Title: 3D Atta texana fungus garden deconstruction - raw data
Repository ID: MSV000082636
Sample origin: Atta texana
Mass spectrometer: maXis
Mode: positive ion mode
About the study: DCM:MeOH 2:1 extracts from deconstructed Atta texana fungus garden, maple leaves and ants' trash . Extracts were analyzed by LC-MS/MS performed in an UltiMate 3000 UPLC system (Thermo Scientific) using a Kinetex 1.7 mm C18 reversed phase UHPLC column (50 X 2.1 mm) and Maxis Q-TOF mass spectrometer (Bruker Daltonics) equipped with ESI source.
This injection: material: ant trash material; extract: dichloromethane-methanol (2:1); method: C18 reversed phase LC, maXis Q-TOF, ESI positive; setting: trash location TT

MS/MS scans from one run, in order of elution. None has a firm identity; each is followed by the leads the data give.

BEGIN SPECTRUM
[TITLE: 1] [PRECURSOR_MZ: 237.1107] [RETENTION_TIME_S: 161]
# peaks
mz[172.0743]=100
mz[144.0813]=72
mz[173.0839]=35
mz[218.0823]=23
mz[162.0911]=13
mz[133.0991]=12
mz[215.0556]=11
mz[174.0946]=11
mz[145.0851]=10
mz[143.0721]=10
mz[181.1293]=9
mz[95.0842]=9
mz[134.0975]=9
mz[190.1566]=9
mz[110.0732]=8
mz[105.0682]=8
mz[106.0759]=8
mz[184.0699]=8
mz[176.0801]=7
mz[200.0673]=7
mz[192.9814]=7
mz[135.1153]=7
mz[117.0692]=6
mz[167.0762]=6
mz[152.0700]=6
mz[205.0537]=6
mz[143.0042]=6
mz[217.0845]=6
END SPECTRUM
Small ions: 144.0813 C10H10N+, 117.0692 C9H9+. Formula: undetermined. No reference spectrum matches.

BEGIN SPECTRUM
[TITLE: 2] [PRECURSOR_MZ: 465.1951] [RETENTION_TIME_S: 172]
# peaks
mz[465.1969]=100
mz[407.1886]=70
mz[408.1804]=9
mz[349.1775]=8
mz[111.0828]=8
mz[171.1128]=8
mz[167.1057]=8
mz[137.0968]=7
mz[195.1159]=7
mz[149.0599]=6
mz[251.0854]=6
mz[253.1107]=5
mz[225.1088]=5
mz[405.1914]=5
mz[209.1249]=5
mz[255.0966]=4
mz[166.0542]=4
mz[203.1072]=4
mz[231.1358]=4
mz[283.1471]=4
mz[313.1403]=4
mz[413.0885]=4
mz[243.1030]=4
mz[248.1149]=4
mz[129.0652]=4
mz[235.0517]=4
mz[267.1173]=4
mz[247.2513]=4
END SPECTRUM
Small ions: 171.1128 C8H15N2O2+, 137.0968 C9H13O+, 129.0652 C5H9N2O2+. Formula: undetermined. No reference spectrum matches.

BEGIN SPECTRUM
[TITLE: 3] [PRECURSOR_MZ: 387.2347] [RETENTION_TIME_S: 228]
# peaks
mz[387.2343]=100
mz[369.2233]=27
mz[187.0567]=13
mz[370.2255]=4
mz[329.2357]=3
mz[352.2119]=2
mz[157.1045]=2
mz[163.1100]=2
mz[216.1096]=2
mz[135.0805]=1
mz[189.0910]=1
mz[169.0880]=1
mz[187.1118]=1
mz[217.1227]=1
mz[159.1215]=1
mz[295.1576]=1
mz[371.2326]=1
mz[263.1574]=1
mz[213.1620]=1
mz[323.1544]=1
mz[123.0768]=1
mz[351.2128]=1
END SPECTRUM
Tentative composition C18H36NaO7+.
Peak formulas, by exact mass: 135.0805: C9H11O+; 163.1100: C9H16NaO+; 187.0567: C6H12NaO5+; 187.1118: C13H15O+; 189.0910: C12H13O2+; 369.2233: C18H34NaO6+; 387.2343: C18H36NaO7+ (precursor)
Chance of each structure for C18H36O7 [M+Na]+: [(2R,3R,4R,5S)-2,3,4,5,6-pentahydroxyhexyl] dodecanoate, CCCCCCCCCCCC(=O)OCC(O)C(O)C(O)C(O)CO: 20%; not listed: 80%

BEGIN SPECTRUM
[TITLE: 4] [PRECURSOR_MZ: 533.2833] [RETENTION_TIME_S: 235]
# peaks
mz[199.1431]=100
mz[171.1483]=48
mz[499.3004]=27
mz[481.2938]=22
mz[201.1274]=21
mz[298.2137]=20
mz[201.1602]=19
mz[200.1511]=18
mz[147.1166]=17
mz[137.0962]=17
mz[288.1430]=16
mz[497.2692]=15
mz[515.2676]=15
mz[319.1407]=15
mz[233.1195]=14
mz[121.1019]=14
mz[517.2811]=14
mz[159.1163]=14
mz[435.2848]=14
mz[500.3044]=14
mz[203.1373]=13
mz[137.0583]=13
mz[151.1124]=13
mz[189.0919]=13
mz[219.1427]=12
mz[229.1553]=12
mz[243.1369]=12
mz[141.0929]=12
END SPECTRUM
Small ions: 159.1163 C12H15+, 151.1124 C10H15O+, 147.1166 C11H15+, 137.0962 C9H13O+. Formula: undetermined. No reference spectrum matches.

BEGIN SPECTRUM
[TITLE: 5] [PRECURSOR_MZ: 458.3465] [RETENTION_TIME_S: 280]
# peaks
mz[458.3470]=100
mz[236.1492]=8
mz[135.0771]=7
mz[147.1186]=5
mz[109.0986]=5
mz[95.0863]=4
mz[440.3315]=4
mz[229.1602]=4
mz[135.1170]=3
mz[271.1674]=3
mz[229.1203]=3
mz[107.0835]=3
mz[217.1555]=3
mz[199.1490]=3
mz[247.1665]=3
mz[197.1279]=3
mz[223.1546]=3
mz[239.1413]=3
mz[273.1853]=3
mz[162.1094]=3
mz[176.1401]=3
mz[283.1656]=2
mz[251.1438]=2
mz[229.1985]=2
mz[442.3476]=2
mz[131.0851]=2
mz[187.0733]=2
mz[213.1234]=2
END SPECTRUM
Small ions: 135.1170 C10H15+, 131.0851 C10H11+, 95.0863 C7H11+. Formula: undetermined. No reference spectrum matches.

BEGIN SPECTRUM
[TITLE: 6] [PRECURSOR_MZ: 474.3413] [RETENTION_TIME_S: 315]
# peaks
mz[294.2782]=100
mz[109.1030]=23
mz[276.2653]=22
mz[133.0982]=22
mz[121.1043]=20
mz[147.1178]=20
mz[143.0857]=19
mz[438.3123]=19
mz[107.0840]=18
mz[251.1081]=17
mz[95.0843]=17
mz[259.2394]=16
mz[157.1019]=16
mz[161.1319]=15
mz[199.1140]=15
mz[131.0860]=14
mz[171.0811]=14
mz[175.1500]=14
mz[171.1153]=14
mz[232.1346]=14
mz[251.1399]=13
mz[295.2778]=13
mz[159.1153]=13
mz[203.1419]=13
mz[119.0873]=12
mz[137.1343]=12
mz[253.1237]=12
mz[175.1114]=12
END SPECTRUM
Tentative composition C25H48NO7+.

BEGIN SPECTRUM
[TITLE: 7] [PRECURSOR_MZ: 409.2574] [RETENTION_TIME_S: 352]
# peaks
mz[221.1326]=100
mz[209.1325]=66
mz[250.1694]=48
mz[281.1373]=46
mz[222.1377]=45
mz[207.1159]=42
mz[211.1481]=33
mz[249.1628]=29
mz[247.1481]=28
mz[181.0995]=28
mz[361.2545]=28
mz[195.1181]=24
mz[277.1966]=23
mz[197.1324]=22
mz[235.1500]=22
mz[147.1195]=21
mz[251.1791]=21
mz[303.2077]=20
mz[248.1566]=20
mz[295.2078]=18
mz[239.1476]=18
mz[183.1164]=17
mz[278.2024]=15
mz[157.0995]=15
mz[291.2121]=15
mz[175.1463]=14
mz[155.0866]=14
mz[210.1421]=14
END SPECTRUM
Tentative composition C23H37O6+.

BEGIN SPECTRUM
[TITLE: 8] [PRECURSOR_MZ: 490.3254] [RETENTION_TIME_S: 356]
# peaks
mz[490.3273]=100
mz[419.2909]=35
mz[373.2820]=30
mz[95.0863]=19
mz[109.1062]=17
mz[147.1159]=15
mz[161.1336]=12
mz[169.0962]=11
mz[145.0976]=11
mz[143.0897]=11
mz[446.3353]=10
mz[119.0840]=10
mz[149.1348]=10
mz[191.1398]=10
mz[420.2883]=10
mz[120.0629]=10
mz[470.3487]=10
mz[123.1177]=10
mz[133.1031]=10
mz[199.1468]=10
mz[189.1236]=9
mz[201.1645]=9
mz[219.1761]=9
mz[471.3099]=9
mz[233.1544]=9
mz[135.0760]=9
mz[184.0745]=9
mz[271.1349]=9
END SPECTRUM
Tentative composition C25H45N3NaO5+. This ion alone may not settle the call.
Peak formulas, by exact mass: 95.0863: C7H11+; 123.1177: C9H15+; 135.0760: C4H11N2O3+; 145.0976: C6H13N2O2+; 147.1159: C11H15+; 169.0962: C8H13N2O2+; 189.1236: C8H17N2O3+; 201.1645: C15H21+; 233.1544: C15H21O2+; 373.2820: C21H38N2NaO2+; 419.2909: C24H39N2O4+; 446.3353: C24H45N3NaO3+; 490.3273: C25H45N3NaO5+ (precursor)

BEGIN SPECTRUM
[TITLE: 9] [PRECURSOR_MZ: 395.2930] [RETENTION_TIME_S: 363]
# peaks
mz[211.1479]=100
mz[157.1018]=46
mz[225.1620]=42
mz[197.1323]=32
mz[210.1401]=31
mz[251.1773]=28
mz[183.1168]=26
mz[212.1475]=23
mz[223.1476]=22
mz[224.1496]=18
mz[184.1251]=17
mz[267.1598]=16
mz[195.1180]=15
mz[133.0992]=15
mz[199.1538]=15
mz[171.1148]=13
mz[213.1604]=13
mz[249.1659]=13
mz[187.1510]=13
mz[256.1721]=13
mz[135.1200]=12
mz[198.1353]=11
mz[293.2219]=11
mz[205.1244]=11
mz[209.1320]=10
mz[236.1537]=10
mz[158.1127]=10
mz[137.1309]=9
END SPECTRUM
Small ions: 157.1018 C12H13+. Formula: undetermined. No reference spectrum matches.

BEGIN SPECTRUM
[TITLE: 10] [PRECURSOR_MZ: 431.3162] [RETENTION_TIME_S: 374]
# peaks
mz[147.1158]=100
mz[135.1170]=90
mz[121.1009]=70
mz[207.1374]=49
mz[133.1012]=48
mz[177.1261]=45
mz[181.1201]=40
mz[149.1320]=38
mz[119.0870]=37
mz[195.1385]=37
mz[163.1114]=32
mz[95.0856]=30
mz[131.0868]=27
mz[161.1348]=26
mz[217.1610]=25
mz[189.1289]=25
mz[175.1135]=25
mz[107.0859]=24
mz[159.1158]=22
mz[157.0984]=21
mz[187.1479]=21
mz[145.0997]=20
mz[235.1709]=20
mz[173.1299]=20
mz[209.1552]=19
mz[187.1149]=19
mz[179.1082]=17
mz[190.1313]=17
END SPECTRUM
Small ions: 149.1320 C11H17+, 135.1170 C10H15+, 133.1012 C10H13+, 121.1009 C9H13+, 107.0859 C8H11+, 95.0856 C7H11+. Formula: undetermined. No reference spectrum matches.

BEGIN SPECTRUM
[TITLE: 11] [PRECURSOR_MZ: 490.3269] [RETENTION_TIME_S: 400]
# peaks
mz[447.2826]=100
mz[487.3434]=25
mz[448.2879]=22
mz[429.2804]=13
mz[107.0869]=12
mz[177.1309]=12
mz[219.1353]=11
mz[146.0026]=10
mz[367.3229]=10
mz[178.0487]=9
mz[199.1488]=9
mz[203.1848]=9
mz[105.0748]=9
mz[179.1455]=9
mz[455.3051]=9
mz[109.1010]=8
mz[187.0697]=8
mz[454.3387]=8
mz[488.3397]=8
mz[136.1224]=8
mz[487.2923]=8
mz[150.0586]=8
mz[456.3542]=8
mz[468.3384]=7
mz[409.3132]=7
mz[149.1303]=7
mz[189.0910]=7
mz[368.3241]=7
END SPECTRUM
Tentatively the lipid LPE O-18:0 (C23H50NO6P, [M+Na]+). This ion alone may not settle the call.
Peak formulas, by exact mass: 109.1010: C8H13+; 189.0910: C12H13O2+; 199.1488: C15H19+; 447.2826: C21H45NaO6P+

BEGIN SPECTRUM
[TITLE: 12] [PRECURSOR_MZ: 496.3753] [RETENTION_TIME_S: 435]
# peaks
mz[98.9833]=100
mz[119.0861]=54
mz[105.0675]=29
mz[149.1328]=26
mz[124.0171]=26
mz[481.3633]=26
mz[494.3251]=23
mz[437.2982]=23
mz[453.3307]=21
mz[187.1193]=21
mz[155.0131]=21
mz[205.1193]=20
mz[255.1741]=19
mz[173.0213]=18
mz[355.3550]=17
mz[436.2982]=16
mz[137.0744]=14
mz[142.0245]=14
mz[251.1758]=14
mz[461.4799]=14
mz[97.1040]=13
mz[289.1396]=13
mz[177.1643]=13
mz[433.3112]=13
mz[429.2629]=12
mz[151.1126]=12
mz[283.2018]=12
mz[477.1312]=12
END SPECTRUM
Tentative composition C25H55NO6P+.

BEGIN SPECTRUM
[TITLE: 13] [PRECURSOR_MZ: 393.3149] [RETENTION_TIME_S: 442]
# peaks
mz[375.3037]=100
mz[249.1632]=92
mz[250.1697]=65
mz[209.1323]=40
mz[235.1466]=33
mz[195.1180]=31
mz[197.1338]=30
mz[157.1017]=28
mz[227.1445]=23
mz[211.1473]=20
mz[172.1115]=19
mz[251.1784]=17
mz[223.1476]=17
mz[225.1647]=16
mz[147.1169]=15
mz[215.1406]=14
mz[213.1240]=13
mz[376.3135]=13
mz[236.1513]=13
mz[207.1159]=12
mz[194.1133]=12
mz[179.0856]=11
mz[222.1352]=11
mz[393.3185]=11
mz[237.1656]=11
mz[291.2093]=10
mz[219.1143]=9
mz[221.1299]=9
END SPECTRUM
Tentative composition C28H41O+.
Peak formulas, by exact mass: 147.1169: C11H15+; 157.1017: C12H13+; 179.0856: C14H11+; 207.1159: C16H15+; 209.1323: C16H17+; 211.1473: C16H19+; 223.1476: C17H19+; 225.1647: C17H21+; 249.1632: C19H21+; 251.1784: C19H23+; 291.2093: C22H27+; 375.3037: C28H39+; 376.3135: C28H40+•; 393.3185: C28H41O+ (precursor)

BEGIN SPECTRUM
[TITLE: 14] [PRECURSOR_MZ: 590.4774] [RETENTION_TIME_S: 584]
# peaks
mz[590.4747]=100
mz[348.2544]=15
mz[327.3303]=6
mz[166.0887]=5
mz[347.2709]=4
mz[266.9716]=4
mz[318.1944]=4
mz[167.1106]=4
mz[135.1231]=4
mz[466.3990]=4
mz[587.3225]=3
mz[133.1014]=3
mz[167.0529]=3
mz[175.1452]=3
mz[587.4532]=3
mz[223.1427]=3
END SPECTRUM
Tentative composition C36H64NO5+.

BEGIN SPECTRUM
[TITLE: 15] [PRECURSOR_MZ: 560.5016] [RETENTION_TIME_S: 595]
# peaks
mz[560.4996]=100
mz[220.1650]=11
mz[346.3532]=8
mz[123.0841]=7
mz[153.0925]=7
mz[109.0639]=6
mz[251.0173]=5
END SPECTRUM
Ion formula C34H67NNaO3+; adduct and structure open. This ion alone may not settle the call.
